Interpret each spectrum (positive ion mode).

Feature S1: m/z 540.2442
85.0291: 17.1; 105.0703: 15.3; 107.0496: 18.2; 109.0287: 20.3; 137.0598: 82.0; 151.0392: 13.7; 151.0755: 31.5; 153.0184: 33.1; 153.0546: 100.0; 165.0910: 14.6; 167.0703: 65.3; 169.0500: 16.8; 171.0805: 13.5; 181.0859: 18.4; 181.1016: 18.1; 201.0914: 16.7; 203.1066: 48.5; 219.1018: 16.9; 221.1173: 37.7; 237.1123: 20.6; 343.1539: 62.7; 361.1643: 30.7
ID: [M+NH4]+ of C26H34O11; a weak lead is COc1cc(C2OC(c3ccc(OC4OC(CO)C(O)C(O)C4O)c(OC)c3)C(CO)C2C)ccc1O or something close to it. Class: Lignan glycosides. Collision energy 27.5.
Fragment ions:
  85.0291 C4H5O2+
  105.0703 C8H9+
  107.0496 C7H7O+
  109.0287 C6H5O2+
  137.0598 C8H9O2+
  151.0392 C8H7O3+
  151.0755 C9H11O2+
  153.0184 C7H5O4+
  153.0546 C8H9O3+
  165.0910 C10H13O2+
  167.0703 C9H11O3+
  169.0500 C8H9O4+
  171.0805 C12H11O+
  181.0859 C10H13O3+
  181.1016 C14H13+
  201.0914 C13H13O2+
  203.1066 C13H15O2+
  219.1018 C13H15O3+
  221.1173 C13H17O3+
  237.1123 C13H17O4+
  343.1539 C20H23O5+
  361.1643 C20H25O6+

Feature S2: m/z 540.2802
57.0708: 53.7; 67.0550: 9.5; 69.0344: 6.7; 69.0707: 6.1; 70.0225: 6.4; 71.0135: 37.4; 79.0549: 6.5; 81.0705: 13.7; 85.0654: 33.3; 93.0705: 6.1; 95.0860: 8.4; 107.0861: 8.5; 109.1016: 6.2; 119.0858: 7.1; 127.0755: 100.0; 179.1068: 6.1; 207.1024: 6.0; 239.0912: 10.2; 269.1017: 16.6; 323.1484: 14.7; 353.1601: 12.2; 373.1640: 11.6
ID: Best ion formula, uncertain: C27H42NO10+. Collision energy 27.5.
Fragment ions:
  57.0708 C4H9+
  67.0550 C5H7+
  69.0344 C4H5O+
  69.0707 C5H9+
  71.0135 C3H3O2+
  79.0549 C6H7+
  81.0705 C6H9+
  85.0654 C5H9O+
  93.0705 C7H9+
  95.0860 C7H11+
  107.0861 C8H11+
  109.1016 C8H13+
  119.0858 C9H11+
  127.0755 C7H11O2+
  179.1068 C11H15O2+
  207.1024 C12H15O3+
  239.0912 C12H15O5+
  269.1017 C13H17O6+
  323.1484 C17H23O6+
  353.1601 C18H25O7+

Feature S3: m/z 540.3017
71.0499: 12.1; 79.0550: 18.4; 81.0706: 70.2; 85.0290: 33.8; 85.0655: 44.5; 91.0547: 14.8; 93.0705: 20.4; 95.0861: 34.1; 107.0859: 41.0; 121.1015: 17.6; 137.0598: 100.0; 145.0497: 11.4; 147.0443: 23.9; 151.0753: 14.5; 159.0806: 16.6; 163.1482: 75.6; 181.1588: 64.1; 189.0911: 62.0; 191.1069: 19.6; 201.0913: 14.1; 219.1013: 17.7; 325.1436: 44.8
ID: Best ion formula, uncertain: C24H46NO12+. Collision energy 27.5.
Fragment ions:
  71.0499 C4H7O+
  79.0550 C6H7+
  81.0706 C6H9+
  85.0290 C4H5O2+
  85.0655 C5H9O+
  91.0547 C7H7+
  93.0705 C7H9+
  95.0861 C7H11+
  107.0859 C8H11+
  121.1015 C9H13+
  137.0598 C8H9O2+
  145.0497 C6H9O4+
  147.0443 C9H7O2+
  151.0753 C9H11O2+
  159.0806 C11H11O+
  163.1482 C12H19+
  181.1588 C12H21O+
  189.0911 C12H13O2+
  191.1069 C12H15O2+
  201.0913 C13H13O2+
  219.1013 C13H15O3+

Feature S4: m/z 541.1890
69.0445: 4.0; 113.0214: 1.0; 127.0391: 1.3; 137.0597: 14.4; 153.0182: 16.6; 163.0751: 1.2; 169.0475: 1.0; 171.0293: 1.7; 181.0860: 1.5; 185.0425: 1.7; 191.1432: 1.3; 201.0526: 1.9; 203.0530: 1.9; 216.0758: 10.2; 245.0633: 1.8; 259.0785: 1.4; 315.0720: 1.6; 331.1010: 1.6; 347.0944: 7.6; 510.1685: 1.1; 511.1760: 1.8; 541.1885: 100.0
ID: Best ion formula, uncertain: C23H34NaO13+. Collision energy 27.5.
Fragment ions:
  113.0214 C3H6NaO3+
  127.0391 C6H7O3+
  137.0597 C8H9O2+
  153.0182 C7H5O4+
  163.0751 C10H11O2+
  169.0475 C6H10NaO4+
  171.0293 C7H7O5+
  181.0860 C10H13O3+
  185.0425 C6H10NaO5+
  191.1432 C13H19O+
  201.0526 C10H10NaO3+
  203.0530 C6H12NaO6+
  216.0758 C11H13NaO3+•
  245.0633 C8H14NaO7+
  259.0785 C9H16NaO7+
  315.0720 C13H15O9+
  331.1010 C12H20NaO9+
  347.0944 C12H20NaO10+
  541.1885 C23H34NaO13+ precursor

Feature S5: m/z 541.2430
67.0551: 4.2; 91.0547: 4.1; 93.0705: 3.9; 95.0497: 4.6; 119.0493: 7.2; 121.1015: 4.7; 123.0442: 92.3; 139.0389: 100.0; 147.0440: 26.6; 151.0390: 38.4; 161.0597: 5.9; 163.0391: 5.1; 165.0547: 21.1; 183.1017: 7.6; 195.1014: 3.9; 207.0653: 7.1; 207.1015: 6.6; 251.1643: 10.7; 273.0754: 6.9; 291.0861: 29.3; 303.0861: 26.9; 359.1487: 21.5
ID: Best ion formula, uncertain: C30H37O9+. Collision energy 27.5.
Fragment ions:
  67.0551 C5H7+
  91.0547 C7H7+
  95.0497 C6H7O+
  119.0493 C8H7O+
  121.1015 C9H13+
  123.0442 C7H7O2+
  139.0389 C7H7O3+
  147.0440 C9H7O2+
  151.0390 C8H7O3+
  161.0597 C10H9O2+
  163.0391 C9H7O3+
  165.0547 C9H9O3+
  183.1017 C10H15O3+
  207.0653 C11H11O4+
  207.1015 C12H15O3+
  251.1643 C15H23O3+
  273.0754 C15H13O5+
  291.0861 C15H15O6+
  303.0861 C16H15O6+
  359.1487 C20H23O6+

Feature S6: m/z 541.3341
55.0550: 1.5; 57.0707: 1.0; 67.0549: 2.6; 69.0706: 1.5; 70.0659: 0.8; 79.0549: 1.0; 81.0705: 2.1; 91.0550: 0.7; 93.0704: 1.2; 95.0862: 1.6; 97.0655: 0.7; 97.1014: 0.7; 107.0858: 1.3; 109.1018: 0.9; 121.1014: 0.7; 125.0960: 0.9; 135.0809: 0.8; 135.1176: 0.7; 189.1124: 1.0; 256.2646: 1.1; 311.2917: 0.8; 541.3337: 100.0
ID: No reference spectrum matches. Tentative formulas, best first: C24H49N2O11+ (score 0.11, explains 71%). Low-mass fragments fit 135.1176 C10H15+, 135.0809 C9H11O+, 125.0960 C8H13O+, 121.1014 C9H13+, 109.1018 C8H13+, 107.0858 C8H11+, 97.1014 C7H13+, 97.0655 C6H9O+, 95.0862 C7H11+, 93.0704 C7H9+, 81.0705 C6H9+, 79.0549 C6H7+, 67.0549 C5H7+. Collision energy 27.5.

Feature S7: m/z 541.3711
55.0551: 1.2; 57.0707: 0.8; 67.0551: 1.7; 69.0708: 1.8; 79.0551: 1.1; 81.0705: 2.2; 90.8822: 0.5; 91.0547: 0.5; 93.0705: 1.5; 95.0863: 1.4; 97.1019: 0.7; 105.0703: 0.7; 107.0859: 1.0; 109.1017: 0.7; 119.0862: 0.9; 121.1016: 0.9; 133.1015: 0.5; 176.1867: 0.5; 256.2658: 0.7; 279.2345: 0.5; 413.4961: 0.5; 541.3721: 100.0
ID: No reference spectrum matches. No confident formula. Low-mass fragments fit 133.1015 C10H13+, 121.1016 C9H13+, 119.0862 C9H11+, 109.1017 C8H13+, 107.0859 C8H11+, 105.0703 C8H9+, 97.1019 C7H13+, 93.0705 C7H9+, 91.0547 C7H7+, 81.0705 C6H9+. Collision energy 27.5.

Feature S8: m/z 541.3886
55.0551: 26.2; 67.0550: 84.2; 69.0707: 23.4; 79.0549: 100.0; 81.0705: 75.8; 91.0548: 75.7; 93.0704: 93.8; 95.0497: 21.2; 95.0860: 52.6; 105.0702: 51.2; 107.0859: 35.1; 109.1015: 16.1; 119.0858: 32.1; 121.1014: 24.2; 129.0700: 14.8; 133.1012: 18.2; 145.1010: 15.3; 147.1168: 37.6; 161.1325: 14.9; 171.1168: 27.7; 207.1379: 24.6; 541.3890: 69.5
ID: Best ion formula, uncertain: C34H53O5+. Collision energy 27.5.
Fragment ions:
  55.0551 C4H7+
  67.0550 C5H7+
  69.0707 C5H9+
  79.0549 C6H7+
  81.0705 C6H9+
  91.0548 C7H7+
  93.0704 C7H9+
  95.0497 C6H7O+
  95.0860 C7H11+
  105.0702 C8H9+
  107.0859 C8H11+
  109.1015 C8H13+
  119.0858 C9H11+
  121.1014 C9H13+
  129.0700 C10H9+
  133.1012 C10H13+
  145.1010 C11H13+
  147.1168 C11H15+
  161.1325 C12H17+
  171.1168 C13H15+
  207.1379 C13H19O2+
  541.3890 C34H53O5+ precursor

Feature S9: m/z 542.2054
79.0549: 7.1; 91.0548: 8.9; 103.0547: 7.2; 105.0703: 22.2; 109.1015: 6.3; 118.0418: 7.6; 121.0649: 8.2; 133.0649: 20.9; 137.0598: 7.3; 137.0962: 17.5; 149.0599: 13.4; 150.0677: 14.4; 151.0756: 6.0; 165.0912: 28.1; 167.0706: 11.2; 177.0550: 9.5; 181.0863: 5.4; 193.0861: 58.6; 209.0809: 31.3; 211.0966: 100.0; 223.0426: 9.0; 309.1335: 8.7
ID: Best ion formula, uncertain: C25H36NO10S+. Collision energy 27.5.
Fragment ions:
  79.0549 C6H7+
  91.0548 C7H7+
  103.0547 C8H7+
  105.0703 C8H9+
  109.1015 C8H13+
  121.0649 C8H9O+
  133.0649 C9H9O+
  137.0598 C8H9O2+
  137.0962 C9H13O+
  149.0599 C9H9O2+
  150.0677 C9H10O2+•
  151.0756 C9H11O2+
  165.0912 C10H13O2+
  167.0706 C9H11O3+
  177.0550 C10H9O3+
  181.0863 C10H13O3+
  193.0861 C11H13O3+
  209.0809 C11H13O4+
  211.0966 C11H15O4+
  223.0426 C11H11O3S+
  309.1335 C16H21O6+

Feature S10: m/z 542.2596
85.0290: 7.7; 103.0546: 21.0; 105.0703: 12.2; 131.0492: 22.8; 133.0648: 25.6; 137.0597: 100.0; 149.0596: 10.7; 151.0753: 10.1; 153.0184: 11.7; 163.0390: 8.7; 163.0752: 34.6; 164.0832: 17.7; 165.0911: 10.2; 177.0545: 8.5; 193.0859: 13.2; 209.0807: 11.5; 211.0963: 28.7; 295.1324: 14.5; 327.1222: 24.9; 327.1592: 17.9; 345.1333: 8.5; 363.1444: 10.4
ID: [M+NH4]+ of C26H36O11; a weak lead is Secoisolariciresinol monoglucoside, COc1cc(CC(CO)C(COC2OC(CO)C(O)C(O)C2O)Cc2ccc(O)c(OC)c2)ccc1O or something close to it. Collision energy 27.5.
Fragment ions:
  85.0290 C4H5O2+
  103.0546 C8H7+
  105.0703 C8H9+
  131.0492 C9H7O+
  133.0648 C9H9O+
  137.0597 C8H9O2+
  149.0596 C9H9O2+
  151.0753 C9H11O2+
  153.0184 C7H5O4+
  163.0390 C9H7O3+
  163.0752 C10H11O2+
  164.0832 C10H12O2+•
  165.0911 C10H13O2+
  177.0545 C10H9O3+
  193.0859 C11H13O3+
  209.0807 C11H13O4+
  211.0963 C11H15O4+
  295.1324 C19H19O3+
  363.1444 C19H23O7+
Chance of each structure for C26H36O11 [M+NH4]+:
  Secoisolariciresinol monoglucoside, COc1cc(CC(CO)C(COC2OC(CO)C(O)C(O)C2O)Cc2ccc(O)c(OC)c2)ccc1O, p=0.32
  COc1cc(CC(CO)C(CO)Cc2ccc(OC3OC(CO)C(O)C(O)C3O)c(OC)c2)ccc1O, p=0.04
  other, p=0.64

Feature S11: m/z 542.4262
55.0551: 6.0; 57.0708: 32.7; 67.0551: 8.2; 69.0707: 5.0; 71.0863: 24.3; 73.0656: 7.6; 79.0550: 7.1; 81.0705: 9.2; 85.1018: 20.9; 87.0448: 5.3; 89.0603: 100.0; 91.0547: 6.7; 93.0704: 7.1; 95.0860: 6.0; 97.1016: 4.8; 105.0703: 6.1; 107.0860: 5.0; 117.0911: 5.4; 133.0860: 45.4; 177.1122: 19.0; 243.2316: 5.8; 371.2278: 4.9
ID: [M+NH4]+ of C27H56O9; a weak lead is CCCCCCCCCCCOCCOCCOCCOCCOCCOCCOCCOCCO or something close to it. Class: Organooxygen compounds. Collision energy 27.5.
Fragment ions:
  55.0551 C4H7+
  57.0708 C4H9+
  67.0551 C5H7+
  69.0707 C5H9+
  71.0863 C5H11+
  73.0656 C4H9O+
  79.0550 C6H7+
  81.0705 C6H9+
  85.1018 C6H13+
  87.0448 C4H7O2+
  89.0603 C4H9O2+
  91.0547 C7H7+
  93.0704 C7H9+
  95.0860 C7H11+
  97.1016 C7H13+
  105.0703 C8H9+
  107.0860 C8H11+
  117.0911 C6H13O2+
  133.0860 C6H13O3+
  177.1122 C8H17O4+
  243.2316 C15H31O2+
  371.2278 C16H35O9+
Chance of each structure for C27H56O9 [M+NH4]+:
  CCCCCCCCCCCOCCOCCOCCOCCOCCOCCOCCOCCO, p=0.42
  other, p=0.58

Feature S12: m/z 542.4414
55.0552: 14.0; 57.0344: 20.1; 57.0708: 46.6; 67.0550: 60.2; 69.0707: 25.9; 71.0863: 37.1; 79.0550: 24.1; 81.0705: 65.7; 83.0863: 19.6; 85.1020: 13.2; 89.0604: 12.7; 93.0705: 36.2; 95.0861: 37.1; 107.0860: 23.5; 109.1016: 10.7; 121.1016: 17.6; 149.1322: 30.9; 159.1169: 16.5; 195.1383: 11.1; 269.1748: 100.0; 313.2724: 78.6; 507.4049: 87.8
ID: Best ion formula, uncertain: C31H60NO6+. Collision energy 27.5.
Fragment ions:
  55.0552 C4H7+
  57.0344 C3H5O+
  57.0708 C4H9+
  67.0550 C5H7+
  69.0707 C5H9+
  71.0863 C5H11+
  79.0550 C6H7+
  81.0705 C6H9+
  83.0863 C6H11+
  85.1020 C6H13+
  93.0705 C7H9+
  95.0861 C7H11+
  107.0860 C8H11+
  109.1016 C8H13+
  121.1016 C9H13+
  149.1322 C11H17+
  159.1169 C12H15+
  195.1383 C12H19O2+
  269.1748 C15H25O4+
  507.4049 C31H55O5+

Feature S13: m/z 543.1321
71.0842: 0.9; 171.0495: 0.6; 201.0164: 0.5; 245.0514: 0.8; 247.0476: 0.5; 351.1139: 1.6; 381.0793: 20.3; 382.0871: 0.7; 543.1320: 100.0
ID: Best ion formula, uncertain: C21H28NaO15+. Collision energy 27.5.
Fragment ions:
  351.1139 C10H23O13+
  381.0793 C15H18NaO10+
  543.1320 C21H28NaO15+ precursor

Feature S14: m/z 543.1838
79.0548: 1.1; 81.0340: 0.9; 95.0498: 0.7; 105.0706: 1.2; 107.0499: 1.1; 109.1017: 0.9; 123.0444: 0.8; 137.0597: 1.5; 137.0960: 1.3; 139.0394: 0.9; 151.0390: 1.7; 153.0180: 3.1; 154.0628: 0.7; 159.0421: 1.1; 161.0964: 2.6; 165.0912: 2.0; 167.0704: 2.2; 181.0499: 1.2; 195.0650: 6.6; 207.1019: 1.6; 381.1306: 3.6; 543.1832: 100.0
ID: Likely formula C26H32O11 ([M+Na]+, ion C26H32NaO11+). Collision energy 27.5.
Fragment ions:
  79.0548 C6H7+
  81.0340 C5H5O+
  95.0498 C6H7O+
  105.0706 C8H9+
  107.0499 C7H7O+
  109.1017 C8H13+
  123.0444 C7H7O2+
  137.0597 C8H9O2+
  137.0960 C9H13O+
  139.0394 C7H7O3+
  151.0390 C8H7O3+
  153.0180 C7H5O4+
  154.0628 C8H10O3+•
  159.0421 C8H8NaO2+
  161.0964 C11H13O+
  165.0912 C10H13O2+
  167.0704 C9H11O3+
  181.0499 C9H9O4+
  195.0650 C10H11O4+
  207.1019 C12H15O3+
  381.1306 C20H22NaO6+
  543.1832 C26H32NaO11+ precursor
Chance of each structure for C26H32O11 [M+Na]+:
  Matairesinoside, COc1cc(CC2COC(=O)C2Cc2ccc(OC3OC(CO)C(O)C(O)C3O)c(OC)c2)ccc1O, p=0.25
  Styraxlignolide c, COc1ccc(CC2C(=O)OCC2Cc2ccc(OC3OC(CO)C(O)C(O)C3O)c(OC)c2)cc1O, p=0.06
  Styraxlignolide d, COc1cc(CC2C(=O)OCC2Cc2ccc(OC3OC(CO)C(O)C(O)C3O)c(OC)c2)ccc1O, p=0.05
  other, p=0.64

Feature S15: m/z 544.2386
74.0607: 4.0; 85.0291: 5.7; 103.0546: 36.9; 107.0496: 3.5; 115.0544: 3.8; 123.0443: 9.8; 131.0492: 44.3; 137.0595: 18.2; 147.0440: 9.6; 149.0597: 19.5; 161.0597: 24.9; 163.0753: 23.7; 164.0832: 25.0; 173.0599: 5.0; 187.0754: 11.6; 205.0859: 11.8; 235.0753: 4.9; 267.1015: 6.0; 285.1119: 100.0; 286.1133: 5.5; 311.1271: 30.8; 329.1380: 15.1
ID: Likely formula C25H34O12 ([M+NH4]+, ion C25H38NO12+). Collision energy 27.5.
Fragment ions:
  85.0291 C4H5O2+
  103.0546 C8H7+
  123.0443 C7H7O2+
  131.0492 C9H7O+
  137.0595 C8H9O2+
  147.0440 C9H7O2+
  149.0597 C9H9O2+
  161.0597 C10H9O2+
  163.0753 C10H11O2+
  164.0832 C10H12O2+•
  173.0599 C11H9O2+
  187.0754 C12H11O2+
  205.0859 C12H13O3+
  235.0753 C16H11O2+
  267.1015 C17H15O3+
  285.1119 C17H17O4+
Chance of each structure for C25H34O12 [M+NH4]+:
  COc1cc(C(OC2OC(CO)C(O)C(O)C2O)C(CO)Oc2ccc(CCCO)cc2O)ccc1O, p=0.14
  COc1cc(C(OOC2OCC(O)C(O)C2O)C(CO)Oc2ccc(CCCO)cc2OC)ccc1O, p=0.04
  other, p=0.82

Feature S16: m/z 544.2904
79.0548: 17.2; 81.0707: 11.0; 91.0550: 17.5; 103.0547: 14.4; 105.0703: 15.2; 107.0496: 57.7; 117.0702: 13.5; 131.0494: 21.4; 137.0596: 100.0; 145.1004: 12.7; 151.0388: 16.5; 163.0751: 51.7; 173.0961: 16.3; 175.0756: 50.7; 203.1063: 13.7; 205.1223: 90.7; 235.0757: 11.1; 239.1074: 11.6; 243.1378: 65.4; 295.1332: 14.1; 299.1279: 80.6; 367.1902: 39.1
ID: Best ion formula, uncertain: C30H42NO8+. Collision energy 27.5.
Fragment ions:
  79.0548 C6H7+
  81.0707 C6H9+
  91.0550 C7H7+
  103.0547 C8H7+
  105.0703 C8H9+
  107.0496 C7H7O+
  117.0702 C9H9+
  131.0494 C9H7O+
  137.0596 C8H9O2+
  145.1004 C11H13+
  151.0388 C8H7O3+
  163.0751 C10H11O2+
  173.0961 C12H13O+
  175.0756 C11H11O2+
  203.1063 C13H15O2+
  205.1223 C13H17O2+
  235.0757 C16H11O2+
  239.1074 C16H15O2+
  243.1378 C16H19O2+
  295.1332 C19H19O3+
  299.1279 C18H19O4+
  367.1902 C23H27O4+

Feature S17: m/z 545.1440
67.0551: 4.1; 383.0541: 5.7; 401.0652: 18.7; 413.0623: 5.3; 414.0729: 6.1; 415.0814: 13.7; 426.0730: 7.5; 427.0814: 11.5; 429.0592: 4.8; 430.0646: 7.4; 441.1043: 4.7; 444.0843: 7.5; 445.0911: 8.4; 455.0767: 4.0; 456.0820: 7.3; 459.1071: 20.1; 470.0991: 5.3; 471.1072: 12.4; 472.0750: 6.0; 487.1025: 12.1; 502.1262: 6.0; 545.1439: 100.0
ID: Likely formula C30H24O10 ([M+H]+, ion C30H25O10+). Collision energy 27.5.
Fragment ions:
  67.0551 C5H7+
  401.0652 C23H13O7+
  414.0729 C24H14O7+•
  415.0814 C24H15O7+
  426.0730 C25H14O7+•
  427.0814 C25H15O7+
  444.0843 C25H16O8+•
  445.0911 C25H17O8+
  455.0767 C26H15O8+
  459.1071 C26H19O8+
  470.0991 C27H18O8+•
  471.1072 C27H19O8+
  487.1025 C27H19O9+
  502.1262 C28H22O9+•
  545.1439 C30H25O10+ precursor
Chance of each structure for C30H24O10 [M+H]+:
  Elsinochrome A, COc1c(O)c2c(=O)cc(OC)c3c4c(OC)cc(=O)c5c(O)c(OC)c6c(c(c1C(C(C)=O)C6C(C)=O)c23)c54, p=0.46
  COc1cc2c3cc(OC)c(O)c4c(=O)c(OC)c5c(c6c(c(OC)c(=O)c(c1O)c26)C(C(C)=O)C5C(C)=O)c43, p=0.07
  COc1c(O)c2c(=O)cc3c4c5c(cc(=O)c6c(O)c(OC)c(OC)c(c(c1OC)c24)c65)C(C(C)=O)C3C(C)=O, p=0.03
  other, p=0.44

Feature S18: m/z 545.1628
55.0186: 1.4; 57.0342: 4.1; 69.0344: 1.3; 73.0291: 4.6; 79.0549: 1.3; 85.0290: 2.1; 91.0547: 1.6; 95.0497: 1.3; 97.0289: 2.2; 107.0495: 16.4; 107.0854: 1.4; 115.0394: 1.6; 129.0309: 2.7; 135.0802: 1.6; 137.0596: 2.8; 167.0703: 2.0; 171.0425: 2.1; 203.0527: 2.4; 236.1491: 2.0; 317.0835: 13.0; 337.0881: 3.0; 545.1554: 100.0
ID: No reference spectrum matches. No confident formula. Low-mass fragments fit 115.0394 C5H7O3+, 107.0854 C8H11+, 107.0495 C7H7O+, 97.0289 C5H5O2+, 95.0497 C6H7O+, 91.0547 C7H7+, 85.0290 C4H5O2+, 79.0549 C6H7+, 73.0291 C3H5O2+. Collision energy 27.5.

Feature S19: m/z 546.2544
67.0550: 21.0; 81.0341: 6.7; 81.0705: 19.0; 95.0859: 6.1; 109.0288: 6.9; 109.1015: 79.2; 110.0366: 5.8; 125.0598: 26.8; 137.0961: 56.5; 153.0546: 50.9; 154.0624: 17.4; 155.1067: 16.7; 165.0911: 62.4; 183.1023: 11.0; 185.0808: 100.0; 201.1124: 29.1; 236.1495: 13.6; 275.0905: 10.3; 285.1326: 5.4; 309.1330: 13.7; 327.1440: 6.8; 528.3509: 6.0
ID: Best ion formula, uncertain: C25H40NO12+. Collision energy 27.5.
Fragment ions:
  67.0550 C5H7+
  81.0341 C5H5O+
  81.0705 C6H9+
  95.0859 C7H11+
  109.0288 C6H5O2+
  109.1015 C8H13+
  125.0598 C7H9O2+
  137.0961 C9H13O+
  153.0546 C8H9O3+
  154.0624 C8H10O3+•
  155.1067 C9H15O2+
  165.0911 C10H13O2+
  183.1023 C10H15O3+
  185.0808 C9H13O4+
  201.1124 C10H17O4+
  236.1495 C10H22NO5+
  285.1326 C14H21O6+
  309.1330 C16H21O6+
  327.1440 C16H23O7+

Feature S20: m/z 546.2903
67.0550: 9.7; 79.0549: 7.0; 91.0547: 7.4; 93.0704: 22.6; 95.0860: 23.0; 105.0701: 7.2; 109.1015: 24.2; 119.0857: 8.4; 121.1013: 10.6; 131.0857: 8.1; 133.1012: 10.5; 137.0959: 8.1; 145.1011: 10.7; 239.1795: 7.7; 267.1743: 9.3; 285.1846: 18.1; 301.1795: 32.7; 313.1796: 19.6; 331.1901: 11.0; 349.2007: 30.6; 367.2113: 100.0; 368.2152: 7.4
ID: Likely formula C26H40O11 ([M+NH4]+, ion C26H44NO11+). Collision energy 27.5.
Fragment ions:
  67.0550 C5H7+
  79.0549 C6H7+
  91.0547 C7H7+
  93.0704 C7H9+
  95.0860 C7H11+
  105.0701 C8H9+
  109.1015 C8H13+
  119.0857 C9H11+
  121.1013 C9H13+
  131.0857 C10H11+
  133.1012 C10H13+
  137.0959 C9H13O+
  145.1011 C11H13+
  239.1795 C18H23+
  267.1743 C19H23O+
  285.1846 C19H25O2+
  349.2007 C20H29O5+
  367.2113 C20H31O6+

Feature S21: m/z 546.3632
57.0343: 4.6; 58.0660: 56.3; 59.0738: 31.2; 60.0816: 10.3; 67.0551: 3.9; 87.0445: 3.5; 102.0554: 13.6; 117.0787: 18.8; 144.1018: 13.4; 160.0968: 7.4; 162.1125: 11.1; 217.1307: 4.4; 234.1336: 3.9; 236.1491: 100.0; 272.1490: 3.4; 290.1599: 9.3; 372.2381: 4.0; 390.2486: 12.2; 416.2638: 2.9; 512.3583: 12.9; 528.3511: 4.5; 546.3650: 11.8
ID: Likely formula C28H51NO9 ([M+H]+, ion C28H52NO9+). Collision energy 27.5.
Fragment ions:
  57.0343 C3H5O+
  58.0660 C3H8N+
  60.0816 C3H10N+
  102.0554 C4H8NO2+
  144.1018 C7H14NO2+
  160.0968 C7H14NO3+
  162.1125 C7H16NO3+
  236.1491 C10H22NO5+
  290.1599 C13H24NO6+
  372.2381 C19H34NO6+
  390.2486 C19H36NO7+
  546.3650 C28H52NO9+ precursor

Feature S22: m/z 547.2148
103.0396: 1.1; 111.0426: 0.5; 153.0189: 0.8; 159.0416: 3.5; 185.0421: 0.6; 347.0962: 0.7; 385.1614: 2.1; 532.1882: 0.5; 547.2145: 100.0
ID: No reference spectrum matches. No confident formula. Losses from the precursor: C6H10O5 to 385.1614. Low-mass fragments fit 103.0396 C4H7O3+. Collision energy 27.5.

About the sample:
Organism listed for the study: Callistemon rigidus
Mass spectrometer: Q Exactive
Dataset: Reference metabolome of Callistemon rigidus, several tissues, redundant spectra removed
